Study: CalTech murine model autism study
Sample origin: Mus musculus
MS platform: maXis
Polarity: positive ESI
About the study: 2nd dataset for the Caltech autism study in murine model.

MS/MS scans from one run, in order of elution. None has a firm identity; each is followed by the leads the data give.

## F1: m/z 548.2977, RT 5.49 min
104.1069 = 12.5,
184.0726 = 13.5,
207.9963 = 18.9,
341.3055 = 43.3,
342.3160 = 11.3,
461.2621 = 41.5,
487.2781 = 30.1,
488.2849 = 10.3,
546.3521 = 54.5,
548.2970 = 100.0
The ion is C24H48NNaO9P+. Class: Glycerophospholipids. Estimated probability 0.97.
Peak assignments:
- 548.2970: C24H48NNaO9P+ (precursor)
- 487.2781: C23H45NaO7P+ (CH3NO2 lost)
- 461.2621: C21H43NaO7P+ (C3H5NO2 lost)
- 341.3055: C21H41O3+
- 104.1069: C5H14NO+

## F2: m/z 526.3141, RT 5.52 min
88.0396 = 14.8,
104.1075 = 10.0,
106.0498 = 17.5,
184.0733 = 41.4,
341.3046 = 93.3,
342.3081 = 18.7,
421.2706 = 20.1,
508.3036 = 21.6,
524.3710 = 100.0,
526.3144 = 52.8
The ion is C24H49NO9P+. Estimated probability 1.00.
Peak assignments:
- 526.3144: C24H49NO9P+ (precursor)
- 508.3036: C24H47NO8P+ (H2O lost)
- 421.2706: C21H42O6P+
- 341.3046: C21H41O3+
- 184.0733: C5H15NO4P+
- 106.0498: C3H8NO3+
- 104.1075: C5H14NO+
- 88.0396: C3H6NO2+

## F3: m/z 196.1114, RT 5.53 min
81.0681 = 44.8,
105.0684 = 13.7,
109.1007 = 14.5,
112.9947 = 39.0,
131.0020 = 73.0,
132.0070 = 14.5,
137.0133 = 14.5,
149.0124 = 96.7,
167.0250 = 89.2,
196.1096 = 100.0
No confident match or formula.

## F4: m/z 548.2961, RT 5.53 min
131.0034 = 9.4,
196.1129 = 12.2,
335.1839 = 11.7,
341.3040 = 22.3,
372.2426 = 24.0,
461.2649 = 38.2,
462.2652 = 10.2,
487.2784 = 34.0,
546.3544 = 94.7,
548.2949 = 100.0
The ion is C24H48NNaO9P+. Class: Glycerophospholipids. A better scan would help confirm this. Estimated probability 0.92.
Peak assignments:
- 548.2949: C24H48NNaO9P+ (precursor)
- 487.2784: C23H45NaO7P+ (CH3NO2 lost)
- 341.3040: C21H41O3+
- 196.1129: C14H14N+

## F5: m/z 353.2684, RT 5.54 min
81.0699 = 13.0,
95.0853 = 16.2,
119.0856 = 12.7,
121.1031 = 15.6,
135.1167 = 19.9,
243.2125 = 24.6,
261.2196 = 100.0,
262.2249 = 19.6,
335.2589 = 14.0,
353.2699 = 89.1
A weak lead: MG 18:3, C21H36O4, [M+H]+. Estimated probability 0.58.
Peak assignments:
- 353.2699: C21H37O4+ (precursor)
- 335.2589: C21H35O3+ (H2O lost)
- 261.2196: C18H29O+ (C3H8O3 lost)
- 243.2125: C18H27+
- 135.1167: C10H15+
- 119.0856: C9H11+
- 95.0853: C7H11+
- 81.0699: C6H9+

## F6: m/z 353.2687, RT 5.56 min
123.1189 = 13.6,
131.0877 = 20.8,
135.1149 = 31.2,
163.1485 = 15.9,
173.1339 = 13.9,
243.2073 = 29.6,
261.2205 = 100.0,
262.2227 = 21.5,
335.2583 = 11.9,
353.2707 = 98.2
A weak lead: MG 18:3, C21H36O4, [M+H]+. Estimated probability 0.58.
Peak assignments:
- 353.2707: C21H37O4+ (precursor)
- 335.2583: C21H35O3+ (H2O lost)
- 261.2205: C18H29O+ (C3H8O3 lost)
- 173.1339: C13H17+
- 163.1485: C12H19+

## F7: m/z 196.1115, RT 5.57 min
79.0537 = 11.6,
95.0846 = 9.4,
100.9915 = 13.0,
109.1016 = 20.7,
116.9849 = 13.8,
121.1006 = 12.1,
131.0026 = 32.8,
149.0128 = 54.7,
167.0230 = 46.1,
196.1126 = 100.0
Unknown.

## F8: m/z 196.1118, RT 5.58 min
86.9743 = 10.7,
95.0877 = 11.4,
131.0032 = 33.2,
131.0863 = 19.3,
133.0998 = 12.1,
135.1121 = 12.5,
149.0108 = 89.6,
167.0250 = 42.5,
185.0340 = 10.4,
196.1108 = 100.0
Fragments with one fitting formula: 135.1121 C5H15N2O2+, 131.0863 C10H11+.

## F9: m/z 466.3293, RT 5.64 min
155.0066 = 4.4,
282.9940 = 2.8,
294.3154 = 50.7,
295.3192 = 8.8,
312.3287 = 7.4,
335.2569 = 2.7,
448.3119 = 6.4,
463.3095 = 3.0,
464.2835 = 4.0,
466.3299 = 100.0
Likely the lipid LPE O-18:1 (C23H48NO6P, [M+H]+). Estimated probability 0.75.
Peak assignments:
- 466.3299: C23H49NO6P+ (precursor)
- 335.2569: C21H35O3+
- 312.3287: C20H42NO+
- 294.3154: C20H40N+

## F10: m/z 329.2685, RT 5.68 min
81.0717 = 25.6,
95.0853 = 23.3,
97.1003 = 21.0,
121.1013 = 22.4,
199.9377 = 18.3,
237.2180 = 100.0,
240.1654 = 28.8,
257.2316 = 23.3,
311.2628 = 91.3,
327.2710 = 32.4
The ion is C19H37O4+. Some main peaks are unassigned, so the spectrum may be mixed.

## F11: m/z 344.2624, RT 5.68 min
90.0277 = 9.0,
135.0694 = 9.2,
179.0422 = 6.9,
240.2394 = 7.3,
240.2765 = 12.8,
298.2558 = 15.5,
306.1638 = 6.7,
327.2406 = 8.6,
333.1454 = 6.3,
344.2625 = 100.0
Mass differences fit CH2O2 to 298.2558.

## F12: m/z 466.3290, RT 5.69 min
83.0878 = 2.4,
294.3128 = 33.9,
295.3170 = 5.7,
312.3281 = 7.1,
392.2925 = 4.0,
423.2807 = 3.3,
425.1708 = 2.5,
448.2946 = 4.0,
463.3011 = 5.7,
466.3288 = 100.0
The ion is C23H49NO6P+. A better scan would help confirm this.

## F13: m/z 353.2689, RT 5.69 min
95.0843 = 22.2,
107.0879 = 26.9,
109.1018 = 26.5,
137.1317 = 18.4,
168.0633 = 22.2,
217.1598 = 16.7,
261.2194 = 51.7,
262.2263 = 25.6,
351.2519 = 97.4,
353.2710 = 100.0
Best ion formula, uncertain: C21H37O4+.

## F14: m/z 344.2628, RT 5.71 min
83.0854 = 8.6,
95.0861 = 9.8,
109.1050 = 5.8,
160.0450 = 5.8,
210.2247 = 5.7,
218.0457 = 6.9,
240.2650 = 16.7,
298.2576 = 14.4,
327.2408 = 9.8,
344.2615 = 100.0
Mass differences fit CH2O2 to 298.2576. Fragments with one fitting formula: 95.0861 C7H11+, 83.0854 C6H11+.

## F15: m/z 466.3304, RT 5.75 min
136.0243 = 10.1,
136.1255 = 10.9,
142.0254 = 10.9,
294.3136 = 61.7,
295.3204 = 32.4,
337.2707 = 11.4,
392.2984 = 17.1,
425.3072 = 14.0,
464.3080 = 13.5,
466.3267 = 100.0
Best ion formula, uncertain: C23H49NO6P+.

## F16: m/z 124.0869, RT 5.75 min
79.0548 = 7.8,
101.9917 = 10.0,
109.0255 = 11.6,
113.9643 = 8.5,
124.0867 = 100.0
C6H10N3+; most likely C6H9N3 as [M+H]+. No structure assigned.

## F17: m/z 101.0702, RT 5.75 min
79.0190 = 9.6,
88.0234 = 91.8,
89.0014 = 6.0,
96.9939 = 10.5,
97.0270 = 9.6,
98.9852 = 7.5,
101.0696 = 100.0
C4H9N2O+; most likely C4H8N2O as [M+H]+. No structure assigned.

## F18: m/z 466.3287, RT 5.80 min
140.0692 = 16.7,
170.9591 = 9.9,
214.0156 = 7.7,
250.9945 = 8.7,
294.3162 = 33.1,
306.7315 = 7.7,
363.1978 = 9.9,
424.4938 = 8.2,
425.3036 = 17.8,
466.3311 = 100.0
Best ion formula, uncertain: C23H49NO6P+.

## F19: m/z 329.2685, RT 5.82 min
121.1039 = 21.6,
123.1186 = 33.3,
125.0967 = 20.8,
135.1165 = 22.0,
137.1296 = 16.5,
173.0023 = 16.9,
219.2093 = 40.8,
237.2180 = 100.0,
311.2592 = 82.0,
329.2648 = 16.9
The ion is C19H37O4+. Some main peaks are unassigned, so the spectrum may be mixed.

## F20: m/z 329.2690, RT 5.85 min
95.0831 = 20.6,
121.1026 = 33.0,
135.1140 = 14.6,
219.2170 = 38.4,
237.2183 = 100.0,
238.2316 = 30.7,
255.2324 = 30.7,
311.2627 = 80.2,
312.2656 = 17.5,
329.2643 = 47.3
Best ion formula, uncertain: C19H37O4+. A better scan would help confirm this. Some main peaks are unassigned, so the spectrum may be mixed.

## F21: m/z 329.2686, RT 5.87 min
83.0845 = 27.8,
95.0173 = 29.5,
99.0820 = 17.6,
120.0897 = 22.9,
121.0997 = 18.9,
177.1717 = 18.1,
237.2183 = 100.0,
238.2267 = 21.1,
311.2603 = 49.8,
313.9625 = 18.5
The ion is C19H37O4+. Some main peaks are unassigned, so the spectrum may be mixed.

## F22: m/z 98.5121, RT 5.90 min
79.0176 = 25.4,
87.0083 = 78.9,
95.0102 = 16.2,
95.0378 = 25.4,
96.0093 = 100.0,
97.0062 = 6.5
Not annotated.

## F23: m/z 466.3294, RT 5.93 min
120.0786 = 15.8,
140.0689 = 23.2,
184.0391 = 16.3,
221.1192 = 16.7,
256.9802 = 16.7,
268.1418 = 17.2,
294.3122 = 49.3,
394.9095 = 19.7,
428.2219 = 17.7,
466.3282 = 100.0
Best ion formula, uncertain: C23H49NO6P+. A better scan would help confirm this.

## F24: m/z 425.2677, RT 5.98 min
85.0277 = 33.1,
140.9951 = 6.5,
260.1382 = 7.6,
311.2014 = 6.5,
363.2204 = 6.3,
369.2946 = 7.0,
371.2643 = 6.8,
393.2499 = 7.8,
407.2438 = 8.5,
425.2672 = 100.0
Best ion formula, uncertain: C27H37O4+. A better scan would help confirm this.

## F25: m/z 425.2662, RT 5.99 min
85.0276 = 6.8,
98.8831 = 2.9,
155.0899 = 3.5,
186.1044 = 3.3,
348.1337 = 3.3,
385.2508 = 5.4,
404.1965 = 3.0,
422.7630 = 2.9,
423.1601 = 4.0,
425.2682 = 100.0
Best ion formula, uncertain: C27H37O4+. A better scan would help confirm this.

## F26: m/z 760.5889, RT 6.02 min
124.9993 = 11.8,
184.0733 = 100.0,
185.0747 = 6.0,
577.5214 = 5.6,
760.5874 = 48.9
C42H83NO8P+; most likely C42H82NO8P as [M+H]+. No structure assigned. Estimated probability 0.92.
Peak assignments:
- 760.5874: C42H83NO8P+ (precursor)
- 577.5214: C37H69O4+
- 184.0733: C5H15NO4P+
- 124.9993: C2H6O4P+

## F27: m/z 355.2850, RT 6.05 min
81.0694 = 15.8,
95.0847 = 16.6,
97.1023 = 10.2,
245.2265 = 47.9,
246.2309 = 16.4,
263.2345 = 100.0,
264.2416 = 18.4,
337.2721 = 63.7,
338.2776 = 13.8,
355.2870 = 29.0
The ion is C21H39O4+. Estimated probability 1.00.
Peak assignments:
- 355.2870: C21H39O4+ (precursor)
- 337.2721: C21H37O3+ (H2O lost)
- 245.2265: C18H29+
- 97.1023: C7H13+
- 95.0847: C7H11+
- 81.0694: C6H9+

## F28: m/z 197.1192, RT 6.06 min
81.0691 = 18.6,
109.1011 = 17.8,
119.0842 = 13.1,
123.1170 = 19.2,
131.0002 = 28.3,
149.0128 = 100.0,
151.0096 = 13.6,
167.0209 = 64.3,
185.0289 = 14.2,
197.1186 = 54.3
Fragments with one fitting formula: 123.1170 C9H15+.

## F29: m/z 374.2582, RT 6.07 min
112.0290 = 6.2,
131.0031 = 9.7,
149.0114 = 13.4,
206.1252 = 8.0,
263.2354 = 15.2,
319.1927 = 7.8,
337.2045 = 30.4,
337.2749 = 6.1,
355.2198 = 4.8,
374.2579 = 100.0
No annotation.

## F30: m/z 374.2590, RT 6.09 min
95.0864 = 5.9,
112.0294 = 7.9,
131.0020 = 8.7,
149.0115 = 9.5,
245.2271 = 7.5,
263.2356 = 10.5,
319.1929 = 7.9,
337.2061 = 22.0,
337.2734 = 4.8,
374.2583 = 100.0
Fragments with one fitting formula: 95.0864 C7H11+.

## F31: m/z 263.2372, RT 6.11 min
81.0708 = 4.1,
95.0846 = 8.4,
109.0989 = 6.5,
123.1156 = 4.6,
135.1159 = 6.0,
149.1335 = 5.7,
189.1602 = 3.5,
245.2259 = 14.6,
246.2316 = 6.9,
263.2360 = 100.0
The ion is C18H31O+. A better scan would help confirm this. Estimated probability 0.97.
Peak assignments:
- 263.2360: C18H31O+ (precursor)
- 245.2259: C18H29+ (H2O lost)
- 149.1335: C11H17+
- 135.1159: C10H15+
- 123.1156: C9H15+
- 95.0846: C7H11+
- 81.0708: C6H9+

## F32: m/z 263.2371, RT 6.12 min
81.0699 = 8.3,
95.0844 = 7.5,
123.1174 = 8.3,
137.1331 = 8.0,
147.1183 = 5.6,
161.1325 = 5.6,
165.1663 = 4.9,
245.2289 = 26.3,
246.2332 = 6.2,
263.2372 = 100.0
The ion is C18H31O+. May be an in-source fragment.

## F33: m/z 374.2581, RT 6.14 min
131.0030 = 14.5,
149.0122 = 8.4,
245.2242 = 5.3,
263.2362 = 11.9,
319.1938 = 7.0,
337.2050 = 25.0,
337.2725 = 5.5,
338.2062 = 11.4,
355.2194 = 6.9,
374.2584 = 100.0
Unassigned.

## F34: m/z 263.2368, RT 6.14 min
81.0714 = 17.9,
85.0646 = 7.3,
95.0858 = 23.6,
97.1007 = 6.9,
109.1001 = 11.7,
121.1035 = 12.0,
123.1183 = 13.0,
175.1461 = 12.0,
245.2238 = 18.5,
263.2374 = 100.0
The ion is C18H31O+. May be an in-source fragment.
